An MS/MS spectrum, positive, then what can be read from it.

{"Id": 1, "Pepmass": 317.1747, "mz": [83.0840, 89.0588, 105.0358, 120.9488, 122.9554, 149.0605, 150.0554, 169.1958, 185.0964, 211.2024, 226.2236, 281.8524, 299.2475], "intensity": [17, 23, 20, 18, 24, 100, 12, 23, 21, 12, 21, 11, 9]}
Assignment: Ranked ion formulas (unconfirmed): C19H25O4+ (47% of fragment height). If right, neutral C19H24O4, [M+H]+. Assuming C19H25O4+: assigned ions: 185.0964 C13H13O+, 149.0605 C9H9O2+, 83.0840 C6H11+. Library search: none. Observed at 356 s.

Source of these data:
Species named by the depositors: Homo sapiens
Acquired on: maXis
Preparation in this study: Products extracted in 50:50 ethanol/water, dried, resuspended with internal standards (fluconazole, amitriptyline); UPLC C18 column, maXis Q-TOF, positive ESI, data-dependent MS/MS, m/z 80-2000.
Material: personal beauty product
Method: UPLC-Q-TOF maXis positive mode
Dataset: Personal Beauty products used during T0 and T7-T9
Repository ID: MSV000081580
